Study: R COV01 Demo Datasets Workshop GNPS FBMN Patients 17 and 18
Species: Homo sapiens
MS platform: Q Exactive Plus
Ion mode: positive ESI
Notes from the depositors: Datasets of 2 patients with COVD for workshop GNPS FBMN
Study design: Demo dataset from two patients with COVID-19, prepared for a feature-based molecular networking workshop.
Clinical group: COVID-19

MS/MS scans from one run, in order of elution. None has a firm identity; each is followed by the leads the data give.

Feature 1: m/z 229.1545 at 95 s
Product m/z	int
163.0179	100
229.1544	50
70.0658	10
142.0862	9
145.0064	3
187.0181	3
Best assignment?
Ion formula C11H21N2O3+; adduct and structure open. This scan alone may not settle the call.

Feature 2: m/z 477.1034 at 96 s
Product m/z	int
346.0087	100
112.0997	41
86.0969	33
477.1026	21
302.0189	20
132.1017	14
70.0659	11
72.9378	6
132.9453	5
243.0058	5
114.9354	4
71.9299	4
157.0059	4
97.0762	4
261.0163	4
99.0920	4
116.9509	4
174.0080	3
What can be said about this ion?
Probably not a sample metabolite as such: iron adduct ion, FeC16H27N3O10+. Estimated probability 0.51.

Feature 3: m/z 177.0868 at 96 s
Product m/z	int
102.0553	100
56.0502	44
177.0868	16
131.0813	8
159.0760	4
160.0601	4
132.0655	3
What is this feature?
[M+H]+ of C6H12N2O4, probably Ethylenediaminediacetic acid, O=C(O)CNCCNCC(=O)O. Likely class: Carboxylic acids and derivatives. Estimated probability 0.72.
Chance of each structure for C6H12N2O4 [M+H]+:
- Ethylenediaminediacetic acid, O=C(O)CNCCNCC(=O)O: 0.72
- 2-[2-aminoethyl(carboxymethyl)amino]acetic acid, NCCN(CC(=O)O)CC(=O)O: 0.11
- other: 0.17
Fragment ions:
- 56.0502 C3H6N+
- 102.0553 C4H8NO2+ (piece *CCNCC(=O)O)
- 131.0813 C5H11N2O2+ (loss of CH2O2)
- 177.0868 C6H13N2O4+ precursor

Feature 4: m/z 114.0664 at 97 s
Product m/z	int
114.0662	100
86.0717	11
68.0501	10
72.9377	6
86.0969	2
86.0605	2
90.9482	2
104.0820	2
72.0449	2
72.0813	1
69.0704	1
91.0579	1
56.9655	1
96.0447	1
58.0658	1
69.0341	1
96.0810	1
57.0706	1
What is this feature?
Best ion formula, uncertain: C4H8N3O+.

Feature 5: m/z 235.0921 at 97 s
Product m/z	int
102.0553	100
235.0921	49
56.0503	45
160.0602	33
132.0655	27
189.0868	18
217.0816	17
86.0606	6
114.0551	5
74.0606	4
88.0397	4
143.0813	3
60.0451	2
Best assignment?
[M+H]+ of C8H14N2O6; best candidate, uncertain: Ethylenediaminetriacetic acid, O=C(O)CNCCN(CC(=O)O)CC(=O)O. Likely class: Carboxylic acids and derivatives. Estimated probability 0.62.
Chance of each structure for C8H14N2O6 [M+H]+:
- Ethylenediaminetriacetic acid, O=C(O)CNCCN(CC(=O)O)CC(=O)O: 0.62
- other: 0.38
Fragment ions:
- 56.0503 C3H6N+
- 74.0606 C3H8NO+
- 86.0606 C4H8NO+
- 102.0553 C4H8NO2+
- 114.0551 C5H8NO2+
- 132.0655 C5H10NO3+
- 160.0602 C6H10NO4+ (loss of C2H5NO2)
- 189.0868 C7H13N2O4+ (loss of CH2O2)
- 217.0816 C8H13N2O5+ (loss of H2O)
- 235.0921 C8H15N2O6+ precursor

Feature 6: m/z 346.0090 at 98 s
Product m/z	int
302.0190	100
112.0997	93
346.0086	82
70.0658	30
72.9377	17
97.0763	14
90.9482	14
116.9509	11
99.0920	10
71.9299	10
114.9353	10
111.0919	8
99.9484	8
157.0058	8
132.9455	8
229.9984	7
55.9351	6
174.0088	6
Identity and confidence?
Probably not a sample metabolite as such: iron adduct ion, FeC10H14N2O8+. Estimated probability 0.67.

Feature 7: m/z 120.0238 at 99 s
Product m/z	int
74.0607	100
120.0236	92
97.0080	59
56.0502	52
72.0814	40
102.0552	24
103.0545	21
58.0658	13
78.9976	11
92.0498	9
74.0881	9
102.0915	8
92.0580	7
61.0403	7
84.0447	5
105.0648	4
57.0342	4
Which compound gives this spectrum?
Unassigned.

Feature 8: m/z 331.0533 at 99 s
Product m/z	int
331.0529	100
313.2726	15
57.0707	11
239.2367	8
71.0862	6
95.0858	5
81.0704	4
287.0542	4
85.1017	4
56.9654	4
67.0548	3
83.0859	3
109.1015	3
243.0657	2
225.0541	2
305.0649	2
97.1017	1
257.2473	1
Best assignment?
Ion formula C10H16KN2O8+; adduct and structure open. Likely class: Carboxylic acids and derivatives. This ion alone may not settle the call. Estimated probability 0.96.
Fragment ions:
- 57.0707 C4H9+
- 67.0548 C5H7+
- 71.0862 C5H11+
- 81.0704 C6H9+
- 83.0859 C6H11+
- 85.1017 C6H13+
- 95.0858 C7H11+
- 97.1017 C7H13+
- 109.1015 C8H13+
- 331.0529 C10H16KN2O8+ precursor

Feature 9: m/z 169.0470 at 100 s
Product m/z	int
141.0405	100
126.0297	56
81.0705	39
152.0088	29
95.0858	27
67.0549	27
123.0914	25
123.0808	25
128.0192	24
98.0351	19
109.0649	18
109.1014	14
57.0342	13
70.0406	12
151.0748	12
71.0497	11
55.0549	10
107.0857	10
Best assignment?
Ion formula C6H10NaO4+; adduct and structure open. Possibly formed in the source.

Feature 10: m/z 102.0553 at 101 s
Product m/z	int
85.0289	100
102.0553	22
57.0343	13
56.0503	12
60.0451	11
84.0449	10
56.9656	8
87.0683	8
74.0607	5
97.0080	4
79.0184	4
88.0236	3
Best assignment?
Ion C4H8NO2+, likely [M+H]+ of C4H7NO2; structure open. Estimated probability 0.75.
Chance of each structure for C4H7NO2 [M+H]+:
- Acetoacetamide, CC(=O)CC(N)=O: 0.27
- other: 0.73
Fragment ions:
- 56.0503 C3H6N+ (loss of CH2O2)
- 57.0343 C3H5O+ (loss of CH3NO)
- 60.0451 C2H6NO+ (loss of C2H2O)
- 74.0607 C3H8NO+ (loss of CO)
- 84.0449 C4H6NO+ (loss of H2O)
- 85.0289 C4H5O2+ (loss of NH3)
- 102.0553 C4H8NO2+ precursor

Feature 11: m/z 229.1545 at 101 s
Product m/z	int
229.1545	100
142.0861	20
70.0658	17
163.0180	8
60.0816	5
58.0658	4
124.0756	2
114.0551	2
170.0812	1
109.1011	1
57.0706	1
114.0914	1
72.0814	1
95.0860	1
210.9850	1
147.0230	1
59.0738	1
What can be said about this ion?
Best ion formula, uncertain: C11H21N2O3+. Estimated probability 0.75.
Fragment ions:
- 57.0706 C4H9+
- 58.0658 C3H8N+
- 60.0816 C3H10N+
- 70.0658 C4H8N+
- 109.1011 C8H13+
- 114.0551 C5H8NO2+
- 124.0756 C7H10NO+
- 142.0861 C7H12NO2+ (loss of C4H9NO)
- 170.0812 C8H12NO3+ (loss of C3H9N)
- 229.1545 C11H21N2O3+ precursor

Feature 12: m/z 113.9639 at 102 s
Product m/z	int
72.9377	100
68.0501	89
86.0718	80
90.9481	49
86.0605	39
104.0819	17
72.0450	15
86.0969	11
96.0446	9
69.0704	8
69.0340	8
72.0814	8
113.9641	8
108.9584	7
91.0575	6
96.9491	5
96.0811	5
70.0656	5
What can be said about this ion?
Probably not a sample metabolite as such: iron adduct ion, FeC2H4NO+. Estimated probability 0.97.

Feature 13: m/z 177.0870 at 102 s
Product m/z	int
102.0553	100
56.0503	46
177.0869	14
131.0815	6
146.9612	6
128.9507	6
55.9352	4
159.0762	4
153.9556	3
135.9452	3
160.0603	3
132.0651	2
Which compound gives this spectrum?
[M+H]+ of C6H12N2O4, probably Ethylenediaminediacetic acid, O=C(O)CNCCNCC(=O)O. Likely class: Carboxylic acids and derivatives. Estimated probability 0.71.
Chance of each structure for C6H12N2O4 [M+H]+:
- Ethylenediaminediacetic acid, O=C(O)CNCCNCC(=O)O: 0.71
- 2-[2-aminoethyl(carboxymethyl)amino]acetic acid, NCCN(CC(=O)O)CC(=O)O: 0.11
- other: 0.18
Fragment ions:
- 56.0503 C3H6N+
- 102.0553 C4H8NO2+ (piece *CCNCC(=O)O)
- 131.0815 C5H11N2O2+ (loss of CH2O2)
- 177.0869 C6H13N2O4+ precursor

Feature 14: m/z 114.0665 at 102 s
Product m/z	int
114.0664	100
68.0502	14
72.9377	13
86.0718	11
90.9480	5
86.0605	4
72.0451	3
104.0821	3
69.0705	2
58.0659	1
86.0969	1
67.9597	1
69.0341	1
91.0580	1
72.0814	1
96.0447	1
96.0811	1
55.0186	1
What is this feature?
Best ion formula, uncertain: C4H8N3O+.

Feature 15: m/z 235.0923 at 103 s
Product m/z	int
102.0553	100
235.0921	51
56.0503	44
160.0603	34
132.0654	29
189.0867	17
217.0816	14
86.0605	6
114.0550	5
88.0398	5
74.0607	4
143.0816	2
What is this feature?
[M+H]+ of C8H14N2O6; best candidate, uncertain: Ethylenediaminetriacetic acid, O=C(O)CNCCN(CC(=O)O)CC(=O)O. Likely class: Carboxylic acids and derivatives. Estimated probability 0.62.
Chance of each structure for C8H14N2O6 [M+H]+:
- Ethylenediaminetriacetic acid, O=C(O)CNCCN(CC(=O)O)CC(=O)O: 0.62
- other: 0.38
Fragment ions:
- 56.0503 C3H6N+
- 74.0607 C3H8NO+
- 86.0605 C4H8NO+
- 88.0398 C3H6NO2+
- 102.0553 C4H8NO2+
- 114.0550 C5H8NO2+
- 132.0654 C5H10NO3+
- 160.0603 C6H10NO4+ (loss of C2H5NO2)
- 189.0867 C7H13N2O4+ (loss of CH2O2)
- 217.0816 C8H13N2O5+ (loss of H2O)
- 235.0921 C8H15N2O6+ precursor
